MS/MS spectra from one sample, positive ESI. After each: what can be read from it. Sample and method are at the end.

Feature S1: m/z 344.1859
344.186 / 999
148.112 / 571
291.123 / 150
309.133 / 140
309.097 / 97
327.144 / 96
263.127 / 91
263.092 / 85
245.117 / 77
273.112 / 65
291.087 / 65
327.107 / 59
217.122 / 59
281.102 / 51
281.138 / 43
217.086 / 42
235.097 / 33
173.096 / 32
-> Best ion formula, uncertain: C20H26NO4+. RT = 254 s.
Peak assignments: 344.186: C20H26NO4+ precursor; 273.112: C16H17O4+ (loss of C4H9N); 263.127: C15H19O4+ (loss of C5H7N); 245.117: C15H17O3+ (loss of C5H9NO); 235.097: C13H15O4+; 217.122: C14H17O2+; 217.086: C13H13O3+; 173.096: C12H13O+; 148.112: C10H14N+

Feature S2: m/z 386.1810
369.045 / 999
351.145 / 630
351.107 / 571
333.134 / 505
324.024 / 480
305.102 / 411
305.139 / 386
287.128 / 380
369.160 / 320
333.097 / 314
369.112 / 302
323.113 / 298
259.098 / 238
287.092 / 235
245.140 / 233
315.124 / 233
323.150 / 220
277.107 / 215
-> Ion C18H28NO8+, likely [M+NH4]+ of C18H24O8; structure open. RT = 244 s.
Peak assignments: 351.145: C18H23O7+ (loss of H2O + NH3); 333.134: C18H21O6+ (loss of 2 H2O + NH3); 323.150: C17H23O6+ (loss of CH5NO2); 323.113: C16H19O7+ (loss of C2H9NO); 315.124: C18H19O5+ (loss of H9NO3); 305.139: C17H21O5+ (loss of CH7NO3); 305.102: C16H17O6+ (loss of C2H11NO2); 287.128: C17H19O4+ (loss of CH9NO4); 287.092: C16H15O5+ (loss of C2H13NO3); 277.107: C15H17O5+

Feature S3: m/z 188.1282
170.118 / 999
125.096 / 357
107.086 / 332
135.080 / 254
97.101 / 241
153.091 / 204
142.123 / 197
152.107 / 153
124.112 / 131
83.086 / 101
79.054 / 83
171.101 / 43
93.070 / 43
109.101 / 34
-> Tentatively 9-amino-9-oxononanoic acid, NC(=O)CCCCCCCC(=O)O (C9H17NO3, [M+H]+). RT = 249 s.
Structure candidates for C9H17NO3 [M+H]+, most likely first: 9-amino-9-oxononanoic acid, NC(=O)CCCCCCCC(=O)O: 0.53; 8-amino-7-oxononanoic acid, CC(N)C(=O)CCCCCC(=O)O: 0.07; 8-amino-2-methyl-8-oxooctanoic acid, CC(CCCCCC(N)=O)C(=O)O: 0.05; other: 0.35
Peak assignments: 171.101: C9H15O3+ (loss of NH3); 170.118: C9H16NO2+ (loss of H2O); 153.091: C9H13O2+ (loss of H2O + NH3); 152.107: C9H14NO+ (loss of 2 H2O); 142.123: C8H16NO+ (loss of CH2O2); 135.080: C9H11O+ (loss of 2 H2O + NH3); 125.096: C8H13O+ (loss of CH5NO2); 124.112: C8H14N+ (loss of CH2O2 + H2O); 107.086: C8H11+ (loss of CH7NO3); 97.101: C7H13+ (loss of C2H5NO3); 93.070: C7H9+ (loss of C2H9NO3); 83.086: C6H11+; 79.054: C6H7+

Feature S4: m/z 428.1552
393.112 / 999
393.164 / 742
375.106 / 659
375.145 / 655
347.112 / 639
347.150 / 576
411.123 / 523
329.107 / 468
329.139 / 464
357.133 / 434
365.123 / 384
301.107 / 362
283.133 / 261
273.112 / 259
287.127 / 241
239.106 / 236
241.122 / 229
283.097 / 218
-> Ion C19H26NO10+, likely [M+NH4]+ of C19H22O10; structure open. RT = 244 s

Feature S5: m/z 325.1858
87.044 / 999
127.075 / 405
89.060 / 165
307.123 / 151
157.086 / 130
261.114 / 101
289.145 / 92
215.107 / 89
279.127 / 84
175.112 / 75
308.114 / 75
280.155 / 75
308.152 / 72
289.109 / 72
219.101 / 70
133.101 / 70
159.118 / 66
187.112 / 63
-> Best ion formula, uncertain: C14H29O8+. RT = 247 s.
Peak assignments: 175.112: C12H15O+; 159.118: C12H15+; 157.086: C8H13O3+; 133.101: C10H13+; 127.075: C7H11O2+; 89.060: C4H9O2+; 87.044: C4H7O2+

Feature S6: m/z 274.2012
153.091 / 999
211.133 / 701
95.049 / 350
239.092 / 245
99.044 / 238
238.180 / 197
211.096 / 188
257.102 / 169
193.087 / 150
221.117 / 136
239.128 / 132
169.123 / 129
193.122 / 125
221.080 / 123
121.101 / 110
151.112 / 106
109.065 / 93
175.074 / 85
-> Composition C14H28NO4+; not identified further. A better scan would help confirm this. RT = 222 s

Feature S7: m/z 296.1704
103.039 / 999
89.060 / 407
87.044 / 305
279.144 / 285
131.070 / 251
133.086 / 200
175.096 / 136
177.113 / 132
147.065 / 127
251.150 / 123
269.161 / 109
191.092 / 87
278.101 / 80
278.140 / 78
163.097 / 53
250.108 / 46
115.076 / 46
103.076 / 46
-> Tentatively 1,4,7,10,13,16-hexaoxacyclooctadecan-2-one, O=C1COCCOCCOCCOCCOCCO1 (C12H22O7, [M+NH4]+). RT = 224 s.
Structure candidates for C12H22O7 [M+NH4]+, most likely first: 1,4,7,10,13,16-hexaoxacyclooctadecan-2-one, O=C1COCCOCCOCCOCCOCCO1: 0.65; other: 0.35
Peak assignments: 279.144: C12H23O7+ (loss of NH3); 269.161: C11H25O7+ (loss of HCN); 251.150: C11H23O6+ (loss of CH3NO); 191.092: C8H15O5+; 177.113: C8H17O4+; 175.096: C8H15O4+; 163.097: C7H15O4+; 147.065: C6H11O4+; 133.086: C6H13O3+; 131.070: C6H11O3+; 115.076: C6H11O2+; 103.076: C5H11O2+; 103.039: C4H7O3+; 89.060: C4H9O2+; 87.044: C4H7O2+

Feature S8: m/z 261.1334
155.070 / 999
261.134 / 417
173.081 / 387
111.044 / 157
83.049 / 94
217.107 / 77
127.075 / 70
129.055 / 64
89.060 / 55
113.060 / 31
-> Reads as magnesium adduct ion (MgC12H19N3O2+). RT = 241 s

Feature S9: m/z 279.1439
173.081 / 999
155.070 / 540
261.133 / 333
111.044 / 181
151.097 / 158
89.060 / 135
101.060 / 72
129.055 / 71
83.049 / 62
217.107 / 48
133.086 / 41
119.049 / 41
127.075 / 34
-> [M+H]+ of C12H22O7; a weak lead is O=C(CCCCC(=O)OCCOCCO)OCCO or something close to it. Likely class: Fatty Acyls. RT = 242 s.
Structure candidates for C12H22O7 [M+H]+, most likely first: O=C(CCCCC(=O)OCCOCCO)OCCO: 0.27; 6-[2-[2-(2-hydroxyethoxy)ethoxy]ethoxy]-6-oxohexanoic acid, O=C(O)CCCCC(=O)OCCOCCOCCO: 0.03; other: 0.70
Peak assignments: 261.133: C12H21O6+ (loss of H2O); 217.107: C10H17O5+ (loss of C2H6O2); 173.081: C8H13O4+; 151.097: C6H15O4+; 133.086: C6H13O3+; 129.055: C6H9O3+; 119.049: C8H7O+; 111.044: C6H7O2+; 101.060: C5H9O2+; 89.060: C4H9O2+; 83.049: C5H7O+

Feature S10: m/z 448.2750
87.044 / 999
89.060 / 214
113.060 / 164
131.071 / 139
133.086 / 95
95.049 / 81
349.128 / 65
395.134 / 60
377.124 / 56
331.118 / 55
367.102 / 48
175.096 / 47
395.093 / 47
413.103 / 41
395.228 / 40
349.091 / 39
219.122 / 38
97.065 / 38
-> [M+NH4]+ of C18H38O11; a weak lead is OCCOCCOCC(O)COCCOCCOCC(O)COCCOCCO or something close to it. RT = 220 s.
Peak assignments: 395.228: C18H35O9+ (loss of 2 H2O + NH3); 175.096: C8H15O4+; 133.086: C6H13O3+; 131.071: C6H11O3+; 113.060: C6H9O2+; 95.049: C6H7O+; 89.060: C4H9O2+; 87.044: C4H7O2+

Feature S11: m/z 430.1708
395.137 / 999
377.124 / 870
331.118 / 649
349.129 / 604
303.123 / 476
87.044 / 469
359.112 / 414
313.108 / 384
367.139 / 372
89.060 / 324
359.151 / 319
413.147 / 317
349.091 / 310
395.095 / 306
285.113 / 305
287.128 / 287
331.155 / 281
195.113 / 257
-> Ion C19H28NO10+, likely [M+NH4]+ of C19H24O10; structure open. RT = 220 s.
Peak assignments: 377.124: C19H21O8+ (loss of 2 H2O + NH3); 367.139: C18H23O8+ (loss of CH5NO2); 359.112: C19H19O7+ (loss of H9NO3); 349.129: C18H21O7+ (loss of CH7NO3); 349.091: C17H17O8+ (loss of C2H11NO2); 331.118: C18H19O6+ (loss of CH9NO4); 313.108: C18H17O5+; 303.123: C17H19O5+; 287.128: C17H19O4+; 285.113: C17H17O4+; 89.060: C4H9O2+; 87.044: C4H7O2+

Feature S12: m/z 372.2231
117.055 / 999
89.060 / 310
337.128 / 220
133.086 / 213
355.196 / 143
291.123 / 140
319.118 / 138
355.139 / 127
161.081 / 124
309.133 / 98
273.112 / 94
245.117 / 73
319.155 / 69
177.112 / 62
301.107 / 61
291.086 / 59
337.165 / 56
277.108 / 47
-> [M+NH4]+ of C15H30O9; a weak lead is COC(=O)COCCOCCOCCOCCOCCOCCO or something close to it. RT = 249 s.
Structure candidates for C15H30O9 [M+NH4]+, most likely first: COC(=O)COCCOCCOCCOCCOCCOCCO: 0.17; O=C(O)CCOCCOCCOCCOCCOCCOCCO: 0.04; other: 0.79
Peak assignments: 355.196: C15H31O9+ (loss of NH3); 177.112: C8H17O4+; 161.081: C7H13O4+; 133.086: C6H13O3+; 117.055: C5H9O3+; 89.060: C4H9O2+

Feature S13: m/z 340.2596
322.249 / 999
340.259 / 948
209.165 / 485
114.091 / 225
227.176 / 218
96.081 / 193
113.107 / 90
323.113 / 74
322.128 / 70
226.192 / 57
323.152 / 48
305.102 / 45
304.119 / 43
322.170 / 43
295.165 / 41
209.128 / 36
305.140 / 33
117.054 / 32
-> Tentatively O=C1CCCCCNC(=O)CCCCCNC(=O)CCCCCN1 (C18H33N3O3, [M+H]+). Likely class: Lactams. RT = 227 s.
Structure candidates, most likely first: O=C1CCCCCNC(=O)CCCCCNC(=O)CCCCCN1 as [M+H]+: 0.68; 6-[6-(6-aminohexanoylamino)hexanoylamino]hexanoic acid, NCCCCCC(=O)NCCCCCC(=O)NCCCCCC(=O)O as [M+H-H2O]+: 0.03; other: 0.29
Peak assignments: 340.259: C18H34N3O3+ precursor; 322.249: C18H32N3O2+ (loss of H2O); 227.176: C12H23N2O2+; 226.192: C12H24N3O+; 209.165: C12H21N2O+; 114.091: C6H12NO+; 113.107: C6H13N2+; 96.081: C6H10N+

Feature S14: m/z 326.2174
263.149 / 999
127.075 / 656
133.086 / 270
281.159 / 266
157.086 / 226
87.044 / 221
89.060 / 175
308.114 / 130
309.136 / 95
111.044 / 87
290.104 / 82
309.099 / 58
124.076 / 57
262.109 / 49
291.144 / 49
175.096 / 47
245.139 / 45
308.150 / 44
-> Best ion formula, uncertain: C14H32NO7+. RT = 227 s.
Peak assignments: 281.159: C12H25O7+ (loss of C2H7N); 263.149: C12H23O6+ (loss of C2H9NO); 245.139: C12H21O5+ (loss of C2H11NO2); 175.096: C8H15O4+; 157.086: C8H13O3+; 133.086: C6H13O3+; 127.075: C7H11O2+; 124.076: C7H10NO+; 111.044: C6H7O2+; 89.060: C4H9O2+; 87.044: C4H7O2+

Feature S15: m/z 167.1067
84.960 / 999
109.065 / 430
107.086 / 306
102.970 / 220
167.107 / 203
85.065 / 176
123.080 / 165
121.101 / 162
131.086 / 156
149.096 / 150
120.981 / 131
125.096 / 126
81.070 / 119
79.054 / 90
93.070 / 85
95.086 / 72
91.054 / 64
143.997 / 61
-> Ion C10H15O2+, likely [M+H]+ of C10H14O2; structure open. RT = 250 s.
Peak assignments: 167.107: C10H15O2+ precursor; 149.096: C10H13O+ (loss of H2O); 131.086: C10H11+ (loss of 2 H2O); 125.096: C8H13O+ (loss of C2H2O); 123.080: C8H11O+ (loss of C2H4O); 121.101: C9H13+ (loss of CH2O2); 109.065: C7H9O+ (loss of C3H6O); 107.086: C8H11+ (loss of C2H4O2); 95.086: C7H11+ (loss of C3H4O2); 93.070: C7H9+ (loss of C3H6O2); 91.054: C7H7+ (loss of C3H8O2); 85.065: C5H9O+ (loss of C5H6O); 81.070: C6H9+ (loss of C4H6O2); 79.054: C6H7+ (loss of C4H8O2)

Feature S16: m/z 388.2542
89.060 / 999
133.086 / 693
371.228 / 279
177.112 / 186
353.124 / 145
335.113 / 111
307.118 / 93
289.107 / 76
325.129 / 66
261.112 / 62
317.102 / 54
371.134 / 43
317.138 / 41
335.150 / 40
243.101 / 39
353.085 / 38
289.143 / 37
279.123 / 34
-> Tentatively Octaethylene glycol, OCCOCCOCCOCCOCCOCCOCCOCCO (C16H34O9, [M+NH4]+). Likely class: Organooxygen compounds. RT = 223 s.
Structure candidates for C16H34O9 [M+NH4]+, most likely first: Octaethylene glycol, OCCOCCOCCOCCOCCOCCOCCOCCO: 0.61; other: 0.39
Peak assignments: 371.228: C16H35O9+ (loss of NH3); 177.112: C8H17O4+; 133.086: C6H13O3+; 89.060: C4H9O2+

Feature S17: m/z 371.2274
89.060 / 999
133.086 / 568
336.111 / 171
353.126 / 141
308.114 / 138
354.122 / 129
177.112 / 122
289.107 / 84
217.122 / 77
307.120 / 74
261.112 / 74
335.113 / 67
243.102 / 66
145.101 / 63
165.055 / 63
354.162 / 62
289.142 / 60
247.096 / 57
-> Tentatively Octaethylene glycol, OCCOCCOCCOCCOCCOCCOCCOCCO (C16H34O9, [M+H]+). RT = 221 s.
Structure candidates for C16H34O9 [M+H]+, most likely first: Octaethylene glycol, OCCOCCOCCOCCOCCOCCOCCOCCO: 0.63; other: 0.37
Peak assignments: 177.112: C8H17O4+; 165.055: C9H9O3+; 145.101: C11H13+; 133.086: C6H13O3+; 89.060: C4H9O2+

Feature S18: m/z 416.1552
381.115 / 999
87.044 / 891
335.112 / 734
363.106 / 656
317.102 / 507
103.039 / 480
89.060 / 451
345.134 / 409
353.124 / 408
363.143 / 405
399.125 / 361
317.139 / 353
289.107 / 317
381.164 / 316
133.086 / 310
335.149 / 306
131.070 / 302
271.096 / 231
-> Ion C18H26NO10+, likely [M+NH4]+ of C18H22O10; structure open. RT = 225 s.
Peak assignments: 353.124: C17H21O8+ (loss of CH5NO2); 335.112: C17H19O7+ (loss of CH7NO3); 317.102: C17H17O6+ (loss of CH9NO4); 289.107: C16H17O5+; 271.096: C16H15O4+; 133.086: C6H13O3+; 131.070: C6H11O3+; 103.039: C4H7O3+; 89.060: C4H9O2+; 87.044: C4H7O2+

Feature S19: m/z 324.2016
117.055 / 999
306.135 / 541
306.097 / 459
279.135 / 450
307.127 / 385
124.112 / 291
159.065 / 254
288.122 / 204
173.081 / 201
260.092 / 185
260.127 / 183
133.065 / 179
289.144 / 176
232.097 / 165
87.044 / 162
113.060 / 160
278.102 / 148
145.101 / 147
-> Composition C14H30NO7+; not identified further. A better scan would help confirm this. RT = 234 s

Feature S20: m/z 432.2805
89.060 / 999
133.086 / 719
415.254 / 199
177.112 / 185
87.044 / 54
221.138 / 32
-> Likely Nonaethylene glycol, OCCOCCOCCOCCOCCOCCOCCOCCOCCO (C18H38O10, [M+NH4]+). Likely class: Organooxygen compounds. RT = 235 s.
Structure candidates for C18H38O10 [M+NH4]+, most likely first: Nonaethylene glycol, OCCOCCOCCOCCOCCOCCOCCOCCOCCO: 0.88; other: 0.12
Peak assignments: 415.254: C18H39O10+ (loss of NH3); 177.112: C8H17O4+ (*CCOCCOCCOCCO); 133.086: C6H13O3+ (*CCOCCOCCO); 89.060: C4H9O2+ (*CCOCCO); 87.044: C4H7O2+

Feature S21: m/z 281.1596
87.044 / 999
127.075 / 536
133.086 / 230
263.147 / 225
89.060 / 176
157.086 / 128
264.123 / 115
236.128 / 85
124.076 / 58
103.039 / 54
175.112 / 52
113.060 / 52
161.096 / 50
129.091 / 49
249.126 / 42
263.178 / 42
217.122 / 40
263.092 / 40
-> Best ion formula, uncertain: C12H25O7+. RT = 228 s.
Peak assignments: 161.096: C11H13O+; 133.086: C6H13O3+; 129.091: C7H13O2+; 127.075: C7H11O2+; 113.060: C6H9O2+; 103.039: C4H7O3+; 89.060: C4H9O2+; 87.044: C4H7O2+

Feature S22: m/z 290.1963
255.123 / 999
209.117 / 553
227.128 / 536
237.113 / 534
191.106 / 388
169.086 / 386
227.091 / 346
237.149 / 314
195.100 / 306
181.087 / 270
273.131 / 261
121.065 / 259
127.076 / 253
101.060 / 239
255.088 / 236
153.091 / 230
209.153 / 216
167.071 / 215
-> Best ion formula, uncertain: C14H28NO5+. A better scan would help confirm this. RT = 253 s.
Peak assignments: 237.149: C14H21O3+ (loss of 2 H2O + NH3); 227.128: C12H19O4+ (loss of C2H9NO); 209.153: C13H21O2+ (loss of CH7NO3); 209.117: C12H17O3+ (loss of C2H11NO2); 191.106: C12H15O2+ (loss of C2H13NO3); 153.091: C9H13O2+; 127.076: C7H11O2+; 121.065: C8H9O+; 101.060: C5H9O2+

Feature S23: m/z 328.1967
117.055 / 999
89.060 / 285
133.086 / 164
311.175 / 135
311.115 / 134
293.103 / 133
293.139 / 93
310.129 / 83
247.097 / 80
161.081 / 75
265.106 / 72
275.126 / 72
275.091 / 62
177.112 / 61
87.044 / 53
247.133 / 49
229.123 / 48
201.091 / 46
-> [M+NH4]+ of C13H26O8; a weak lead is COC(=O)COCCOCCOCCOCCOCCO or something close to it. RT = 232 s.
Structure candidates for C13H26O8 [M+NH4]+, most likely first: COC(=O)COCCOCCOCCOCCOCCO: 0.24; other: 0.76
Peak assignments: 177.112: C8H17O4+; 161.081: C7H13O4+; 133.086: C6H13O3+; 117.055: C5H9O3+; 89.060: C4H9O2+; 87.044: C4H7O2+

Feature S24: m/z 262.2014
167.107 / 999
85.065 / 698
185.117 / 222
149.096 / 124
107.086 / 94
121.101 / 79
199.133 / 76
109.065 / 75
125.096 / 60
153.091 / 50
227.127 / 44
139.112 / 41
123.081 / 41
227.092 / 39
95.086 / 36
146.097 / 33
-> Ion C13H28NO4+, likely [M+NH4]+ of C13H24O4; structure open. RT = 253 s.
Peak assignments: 199.133: C11H19O3+ (loss of C2H9NO); 185.117: C10H17O3+ (loss of C3H11NO); 167.107: C10H15O2+ (loss of C3H13NO2); 149.096: C10H13O+; 139.112: C9H15O+; 125.096: C8H13O+; 123.081: C8H11O+; 121.101: C9H13+; 109.065: C7H9O+; 107.086: C8H11+; 85.065: C5H9O+

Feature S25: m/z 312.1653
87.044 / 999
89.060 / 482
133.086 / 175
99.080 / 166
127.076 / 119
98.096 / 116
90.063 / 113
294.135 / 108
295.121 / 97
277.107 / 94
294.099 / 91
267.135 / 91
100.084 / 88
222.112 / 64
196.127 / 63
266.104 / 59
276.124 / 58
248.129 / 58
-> Ion C12H26NO8+, likely [M+NH4]+ of C12H22O8; structure open. RT = 236 s.
Peak assignments: 222.112: C12H16NO3+ (loss of H10O5); 133.086: C6H13O3+; 127.076: C7H11O2+; 99.080: C6H11O+; 89.060: C4H9O2+; 87.044: C4H7O2+

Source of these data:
Source given for the study: environmental samples
MS platform: Q Exactive
Sample: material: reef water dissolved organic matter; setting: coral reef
Dataset: Moorea2021 Diel PearlJam Recharge
Repository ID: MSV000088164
